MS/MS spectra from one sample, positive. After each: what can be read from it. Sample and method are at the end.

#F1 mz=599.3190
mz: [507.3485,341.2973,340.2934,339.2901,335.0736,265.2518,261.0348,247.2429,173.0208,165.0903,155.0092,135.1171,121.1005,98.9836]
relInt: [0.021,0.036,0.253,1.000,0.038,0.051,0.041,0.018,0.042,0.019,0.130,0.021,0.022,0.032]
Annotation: The ion is C27H52O12P+. RT 417 s.

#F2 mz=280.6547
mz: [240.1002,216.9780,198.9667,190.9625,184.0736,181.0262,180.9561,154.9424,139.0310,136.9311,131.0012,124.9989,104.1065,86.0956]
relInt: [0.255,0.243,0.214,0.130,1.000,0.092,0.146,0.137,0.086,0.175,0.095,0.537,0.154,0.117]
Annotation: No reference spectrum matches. No confident formula. RT 425 s.

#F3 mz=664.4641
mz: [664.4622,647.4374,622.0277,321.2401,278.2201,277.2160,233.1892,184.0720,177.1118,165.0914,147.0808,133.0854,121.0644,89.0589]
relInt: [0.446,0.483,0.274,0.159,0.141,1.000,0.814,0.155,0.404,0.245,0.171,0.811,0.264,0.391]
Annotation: [M+NH4]+ of C34H62O11; best candidate, uncertain: Oxtoxynol-10, CC(C)(C)CC(C)(C)c1ccc(OCCOCCOCCOCCOCCOCCOCCOCCOCCOCCO)cc1. Likely class: Benzene and substituted derivatives. Confidence 0.58. RT 434 s.
Chance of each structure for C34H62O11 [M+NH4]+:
- Oxtoxynol-10, CC(C)(C)CC(C)(C)c1ccc(OCCOCCOCCOCCOCCOCCOCCOCCOCCOCCO)cc1 (0.58)
- CCCCCCCCc1ccc(OCCOCCOCCOCCOCCOCCOCCOCCOCCOCCO)cc1 (0.10)
- CCCCCC(C)(C)c1ccc(OCCOCCOCCOCCOCCOCCOCCOCCOCCOCCO)cc1 (0.04)
- not listed (0.28)
Fragment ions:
- m/z 89.0589 C4H9O2+
- m/z 121.0644 C8H9O+
- m/z 133.0854 C6H13O3+
- m/z 177.1118 C8H17O4+
- m/z 184.0720 C9H12O4+•
- m/z 233.1892 C16H25O+
- m/z 277.2160 C18H29O2+
- m/z 321.2401 C20H33O3+
- m/z 664.4622 C34H66NO11+ precursor

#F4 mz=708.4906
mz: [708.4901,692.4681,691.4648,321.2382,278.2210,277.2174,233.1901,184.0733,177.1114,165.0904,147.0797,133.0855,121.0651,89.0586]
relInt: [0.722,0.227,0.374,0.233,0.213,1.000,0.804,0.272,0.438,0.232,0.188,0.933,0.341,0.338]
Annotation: C36H70NO12+; most likely C36H66O12 as [M+NH4]+. No structure assigned. Confidence 0.87. RT 434 s.
Chance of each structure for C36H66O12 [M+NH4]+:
- Octoxynol-11, CC(C)(C)CC(C)(C)c1ccc(OCCOCCOCCOCCOCCOCCOCCOCCOCCOCCOCCO)cc1 (0.44)
- CCCCCCCCc1ccc(OCCOCCOCCOCCOCCOCCOCCOCCOCCOCCOCCO)cc1 (0.20)
- not listed (0.36)
Fragment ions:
- m/z 89.0586 C4H9O2+
- m/z 121.0651 C8H9O+
- m/z 133.0855 C6H13O3+
- m/z 147.0797 C10H11O+
- m/z 165.0904 C10H13O2+
- m/z 177.1114 C8H17O4+
- m/z 233.1901 C16H25O+
- m/z 708.4901 C36H70NO12+ precursor

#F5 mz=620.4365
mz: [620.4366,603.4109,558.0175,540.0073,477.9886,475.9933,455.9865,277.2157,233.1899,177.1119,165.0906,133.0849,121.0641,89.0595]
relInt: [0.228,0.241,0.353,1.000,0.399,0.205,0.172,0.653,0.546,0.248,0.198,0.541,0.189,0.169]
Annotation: The ion is C32H62NO10+. Likely class: Benzene and substituted derivatives. Confidence 1.00. RT 434 s.
Fragment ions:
- m/z 89.0595 C4H9O2+
- m/z 121.0641 C8H9O+
- m/z 133.0849 C6H13O3+
- m/z 165.0906 C10H13O2+
- m/z 177.1119 C8H17O4+
- m/z 233.1899 C16H25O+
- m/z 277.2157 C18H29O2+
- m/z 603.4109 C32H59O10+ loss of NH3
- m/z 620.4366 C32H62NO10+ precursor

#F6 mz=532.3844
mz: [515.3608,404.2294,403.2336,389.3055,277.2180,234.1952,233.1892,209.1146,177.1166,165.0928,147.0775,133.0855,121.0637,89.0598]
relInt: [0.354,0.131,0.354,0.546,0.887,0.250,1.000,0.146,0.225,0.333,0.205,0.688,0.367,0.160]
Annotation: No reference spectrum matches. No confident formula. Small ions: 133.0855 C6H13O3+, 89.0598 C4H9O2+. Often a marker: 133.0855 (polyethylene glycol unit), 89.0598 (polyethylene glycol unit); isomers are possible. RT 435 s.

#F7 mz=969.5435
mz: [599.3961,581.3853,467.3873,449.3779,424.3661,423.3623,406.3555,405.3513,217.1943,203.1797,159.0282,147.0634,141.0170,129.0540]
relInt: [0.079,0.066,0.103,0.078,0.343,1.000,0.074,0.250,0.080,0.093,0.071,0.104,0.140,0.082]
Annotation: C50H81O18+; most likely C50H80O18 as [M+H]+. No structure assigned. Confidence 0.77. RT 437 s.
Fragment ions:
- m/z 129.0540 C6H9O3+
- m/z 141.0170 C6H5O4+
- m/z 159.0282 C6H7O5+
- m/z 217.1943 C16H25+
- m/z 405.3513 C30H45+
- m/z 423.3623 C30H47O+
- m/z 449.3779 C32H49O+
- m/z 467.3873 C32H51O2+
- m/z 581.3853 C29H57O11+
- m/z 599.3961 C29H59O12+

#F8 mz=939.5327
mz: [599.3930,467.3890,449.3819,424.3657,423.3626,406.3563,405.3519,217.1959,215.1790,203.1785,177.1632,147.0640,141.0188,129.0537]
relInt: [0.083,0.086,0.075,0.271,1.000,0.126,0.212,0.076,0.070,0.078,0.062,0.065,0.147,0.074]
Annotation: Tentative composition C49H79O17+. RT 447 s.

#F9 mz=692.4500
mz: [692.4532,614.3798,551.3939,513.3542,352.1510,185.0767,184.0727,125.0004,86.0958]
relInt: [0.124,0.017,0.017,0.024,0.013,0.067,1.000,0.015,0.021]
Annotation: Tentative composition C35H67NO10P+. RT 461 s.
Fragment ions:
- m/z 184.0727 C5H15NO4P+
- m/z 692.4532 C35H67NO10P+ precursor

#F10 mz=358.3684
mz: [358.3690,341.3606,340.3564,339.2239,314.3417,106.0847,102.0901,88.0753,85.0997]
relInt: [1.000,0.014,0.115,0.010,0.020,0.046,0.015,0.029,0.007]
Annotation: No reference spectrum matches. No confident formula. Neutral losses: H2O to 340.3564. Small ions: 88.0753 C4H10NO+. RT 468 s.

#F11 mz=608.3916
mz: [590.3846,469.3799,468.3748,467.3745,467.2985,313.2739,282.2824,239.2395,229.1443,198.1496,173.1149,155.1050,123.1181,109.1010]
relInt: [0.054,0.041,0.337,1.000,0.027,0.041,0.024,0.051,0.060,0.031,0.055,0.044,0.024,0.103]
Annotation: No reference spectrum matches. Formula candidates: C37H54NO6+ 0.32. Small ions: 109.1010 C8H13+. RT 479 s.

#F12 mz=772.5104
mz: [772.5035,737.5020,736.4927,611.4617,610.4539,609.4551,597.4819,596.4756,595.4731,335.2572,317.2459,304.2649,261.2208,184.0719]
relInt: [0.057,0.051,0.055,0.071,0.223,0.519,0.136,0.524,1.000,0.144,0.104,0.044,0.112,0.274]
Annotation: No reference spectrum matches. No confident formula. Neutral losses: C6H10O5 to 610.4539, C6H8O6 to 596.4756. RT 480 s.

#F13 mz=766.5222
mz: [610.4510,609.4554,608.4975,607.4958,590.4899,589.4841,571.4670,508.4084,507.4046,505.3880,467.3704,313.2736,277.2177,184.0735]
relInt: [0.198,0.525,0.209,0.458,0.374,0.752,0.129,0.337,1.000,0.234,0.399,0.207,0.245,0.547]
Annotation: Tentatively the lipid PE 34:1;O3 (C39H76NO11P, [M+H]+). Confidence 0.51. RT 481 s.
Fragment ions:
- m/z 184.0735 C5H15NO4P+
- m/z 313.2736 C19H37O3+
- m/z 467.3704 C28H51O5+
- m/z 507.4046 C31H55O5+
- m/z 571.4670 C37H63O4+

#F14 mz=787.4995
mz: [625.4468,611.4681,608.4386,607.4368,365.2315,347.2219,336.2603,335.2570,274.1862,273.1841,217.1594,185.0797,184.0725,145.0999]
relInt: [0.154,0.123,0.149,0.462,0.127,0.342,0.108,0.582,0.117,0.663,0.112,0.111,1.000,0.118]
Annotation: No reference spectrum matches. No confident formula. Small ions: 145.0999 C11H13+. RT 494 s.

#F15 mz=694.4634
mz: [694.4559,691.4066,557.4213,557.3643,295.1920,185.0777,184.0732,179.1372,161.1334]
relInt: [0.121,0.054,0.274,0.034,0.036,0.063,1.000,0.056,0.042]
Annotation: C35H69NO10P+; most likely C35H68NO10P as [M+H]+. No structure assigned. Confidence 0.72. RT 495 s.
Chance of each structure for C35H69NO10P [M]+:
- CCCCCCCCCCCC(=O)OC1C(COP(=O)(O)OCC[N+](C)(C)C)OC(OC)C1OC(=O)CCCCCCCCCCC (0.17)
- not listed (0.83)
Fragment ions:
- m/z 184.0732 C5H15NO4P+
- m/z 694.4559 C35H69NO10P+ precursor

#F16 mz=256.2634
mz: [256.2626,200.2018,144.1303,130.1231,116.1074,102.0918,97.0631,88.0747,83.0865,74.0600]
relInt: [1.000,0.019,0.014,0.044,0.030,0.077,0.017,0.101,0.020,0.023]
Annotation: C16H34NO+; most likely C16H33NO as [M+H]+. No structure assigned. A better scan would help confirm this. Confidence 0.91. RT 500 s.
Chance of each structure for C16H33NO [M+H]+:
- Palmitamide, CCCCCCCCCCCCCCCC(N)=O (0.30)
- N-methylpentadecanamide, CCCCCCCCCCCCCCC(=O)NC (0.03)
- not listed (0.67)
Fragment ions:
- m/z 74.0600 C3H8NO+
- m/z 88.0747 C4H10NO+
- m/z 102.0918 C5H12NO+
- m/z 116.1074 C6H14NO+
- m/z 256.2626 C16H34NO+ precursor

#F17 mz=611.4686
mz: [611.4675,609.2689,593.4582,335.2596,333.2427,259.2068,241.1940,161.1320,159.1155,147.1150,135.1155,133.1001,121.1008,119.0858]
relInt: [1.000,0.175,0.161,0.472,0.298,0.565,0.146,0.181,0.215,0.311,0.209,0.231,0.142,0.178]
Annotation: The ion is C39H63O5+. Confidence 0.99. RT 509 s.
Fragment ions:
- m/z 119.0858 C9H11+
- m/z 121.1008 C9H13+
- m/z 133.1001 C10H13+
- m/z 135.1155 C10H15+
- m/z 159.1155 C12H15+
- m/z 161.1320 C12H17+
- m/z 241.1940 C18H25+
- m/z 333.2427 C21H33O3+
- m/z 611.4675 C39H63O5+ precursor

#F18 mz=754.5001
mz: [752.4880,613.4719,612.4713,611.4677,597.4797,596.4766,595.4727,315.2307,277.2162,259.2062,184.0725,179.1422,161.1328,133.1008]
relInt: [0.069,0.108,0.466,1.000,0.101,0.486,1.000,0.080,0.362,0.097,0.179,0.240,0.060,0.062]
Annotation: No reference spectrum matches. Formula candidates: C41H73NO9P+ 0.43. Small ions: 133.1008 C10H13+. RT 535 s.

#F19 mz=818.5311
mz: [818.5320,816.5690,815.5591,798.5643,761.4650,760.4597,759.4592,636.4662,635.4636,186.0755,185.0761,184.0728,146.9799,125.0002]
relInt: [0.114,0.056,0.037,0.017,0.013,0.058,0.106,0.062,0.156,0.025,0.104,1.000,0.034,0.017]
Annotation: Tentative composition C44H78NNaO9P+. Confidence 0.83. RT 537 s.

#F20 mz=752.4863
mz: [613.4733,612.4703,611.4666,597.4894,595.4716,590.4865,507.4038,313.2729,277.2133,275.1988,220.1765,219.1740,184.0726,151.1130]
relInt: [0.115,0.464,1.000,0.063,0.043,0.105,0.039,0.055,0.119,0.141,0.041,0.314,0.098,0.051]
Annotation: Tentative composition C41H71NO9P+. Confidence 0.89. RT 540 s.
Fragment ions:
- m/z 184.0726 C5H15NO4P+
- m/z 219.1740 C15H23O+
- m/z 275.1988 C18H27O2+
- m/z 277.2133 C18H29O2+
- m/z 313.2729 C19H37O3+
- m/z 611.4666 C39H63O5+

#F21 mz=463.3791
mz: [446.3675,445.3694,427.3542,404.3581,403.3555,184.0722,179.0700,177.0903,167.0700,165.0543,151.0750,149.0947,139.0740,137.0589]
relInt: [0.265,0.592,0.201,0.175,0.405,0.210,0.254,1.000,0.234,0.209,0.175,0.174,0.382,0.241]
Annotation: C29H51O4+; most likely C29H50O4 as [M+H]+. No structure assigned. Confidence 0.80. RT 554 s.
Chance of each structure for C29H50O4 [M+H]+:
- CC1=C(C)C(=O)C2(CCC(C)(O)CCCC(C)CCCC(C)CCCC(C)C)OC2(C)C1=O (0.12)
- Alpha-Tocospiro A, CC(=O)C1(O)C(C)=C(C)C(=O)C12CCC(C)(CCCC(C)CCCC(C)CCCC(C)C)O2 (0.08)
- CC1=C(CCC(C)(O)CCCC(C)CCCC(C)CCCC(C)C)C(=O)C2(C)OC2(C)C1=O (0.08)
- CC(=O)C12OC(C)(CCCC(C)CCCC(C)CCCC(C)C)CCC1(O)C(=O)C(C)=C2C (0.06)
- CC1=C(C)C(=O)C2(CCC(C)(CCCC(C)CCCC(C)CCCC(C)C)O2)C(C)(O)C1=O (0.04)
- not listed (0.62)
Fragment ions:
- m/z 137.0589 C8H9O2+
- m/z 139.0740 C8H11O2+
- m/z 149.0947 C10H13O+
- m/z 151.0750 C9H11O2+
- m/z 165.0543 C9H9O3+
- m/z 167.0700 C9H11O3+
- m/z 177.0903 C11H13O2+
- m/z 179.0700 C10H11O3+
- m/z 184.0722 C9H12O4+•
- m/z 403.3555 C27H47O2+ loss of C2H4O2
- m/z 427.3542 C29H47O2+ loss of 2 H2O

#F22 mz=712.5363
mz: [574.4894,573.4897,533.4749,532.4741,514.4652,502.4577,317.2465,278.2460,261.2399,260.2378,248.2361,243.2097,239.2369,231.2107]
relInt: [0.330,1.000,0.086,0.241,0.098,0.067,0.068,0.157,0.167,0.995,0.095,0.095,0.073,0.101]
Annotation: The ion is C40H74NO9+. RT 576 s.

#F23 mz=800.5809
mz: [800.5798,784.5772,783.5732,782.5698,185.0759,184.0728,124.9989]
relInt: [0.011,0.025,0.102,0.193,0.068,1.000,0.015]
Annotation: Probably PC 36:3;O, C44H82NO9P, as [M+H]+. Confidence 0.86. RT 582 s.
Fragment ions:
- m/z 184.0728 C5H15NO4P+
- m/z 782.5698 C44H81NO8P+ loss of H2O
- m/z 783.5732 C44H82NO8P+•
- m/z 800.5798 C44H83NO9P+ precursor

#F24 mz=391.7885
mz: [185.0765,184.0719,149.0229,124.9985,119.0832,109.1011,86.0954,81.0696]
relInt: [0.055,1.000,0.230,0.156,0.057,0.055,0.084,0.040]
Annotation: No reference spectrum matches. No confident formula. Small ions: 109.1011 C8H13+, 86.0954 C5H12N+. RT 584 s.

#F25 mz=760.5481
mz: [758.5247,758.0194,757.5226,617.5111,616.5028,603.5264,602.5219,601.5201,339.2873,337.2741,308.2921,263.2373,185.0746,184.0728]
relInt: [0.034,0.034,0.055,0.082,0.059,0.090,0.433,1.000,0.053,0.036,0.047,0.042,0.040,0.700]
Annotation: Tentative composition C41H79NO9P+. Likely class: Glycerophospholipids. Confidence 0.76. RT 596 s.
Fragment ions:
- m/z 184.0728 C5H15NO4P+
- m/z 308.2921 C20H38NO+
- m/z 339.2873 C21H39O3+
- m/z 616.5028 C35H71NO5P+
- m/z 617.5111 C39H69O5+

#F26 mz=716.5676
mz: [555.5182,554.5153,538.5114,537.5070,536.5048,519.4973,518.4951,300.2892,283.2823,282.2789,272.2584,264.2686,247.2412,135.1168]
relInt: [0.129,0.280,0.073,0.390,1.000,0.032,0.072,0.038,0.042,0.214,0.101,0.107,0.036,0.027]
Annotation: The ion is C40H78NO9+. RT 608 s.

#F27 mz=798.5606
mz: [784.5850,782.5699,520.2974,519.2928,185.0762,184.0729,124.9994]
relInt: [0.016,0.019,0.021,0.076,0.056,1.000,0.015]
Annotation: C44H81NO9P+; most likely C44H80NO9P as [M+H]+. No structure assigned. Confidence 0.82. RT 611 s.
Fragment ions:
- m/z 184.0729 C5H15NO4P+

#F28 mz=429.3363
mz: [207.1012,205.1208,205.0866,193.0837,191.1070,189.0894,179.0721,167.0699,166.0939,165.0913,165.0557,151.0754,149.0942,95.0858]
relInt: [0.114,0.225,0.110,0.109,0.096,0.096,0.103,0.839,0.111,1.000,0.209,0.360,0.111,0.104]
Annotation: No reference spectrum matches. No confident formula. Small ions: 151.0754 C9H11O2+, 95.0858 C7H11+. RT 618 s.

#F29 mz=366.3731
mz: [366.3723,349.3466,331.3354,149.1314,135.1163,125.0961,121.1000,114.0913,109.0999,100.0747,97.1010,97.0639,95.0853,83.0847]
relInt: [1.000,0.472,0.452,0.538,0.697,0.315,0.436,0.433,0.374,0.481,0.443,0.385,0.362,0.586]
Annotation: Tentatively the lipid FA 24:1 amide (C24H47NO, [M+H]+). Confidence 0.53. RT 619 s.
Fragment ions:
- m/z 83.0847 C6H11+
- m/z 95.0853 C7H11+
- m/z 97.0639 C6H9O+
- m/z 97.1010 C7H13+
- m/z 100.0747 C5H10NO+
- m/z 109.0999 C8H13+
- m/z 114.0913 C6H12NO+
- m/z 121.1000 C9H13+
- m/z 125.0961 C8H13O+
- m/z 135.1163 C10H15+
- m/z 149.1314 C11H17+
- m/z 331.3354 C24H43+ loss of H2O + NH3
- m/z 349.3466 C24H45O+ loss of NH3
- m/z 366.3723 C24H48NO+ precursor

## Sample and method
Source given for the study: food metagenome
MS platform: maXis
Preparation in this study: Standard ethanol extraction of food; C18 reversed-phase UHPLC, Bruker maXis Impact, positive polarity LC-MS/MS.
Run details: extract: ethanol; material: food; method: C18 RP-UHPLC, positive polarity, maXis Impact
Title: GFOP - Food - Plate9 complex
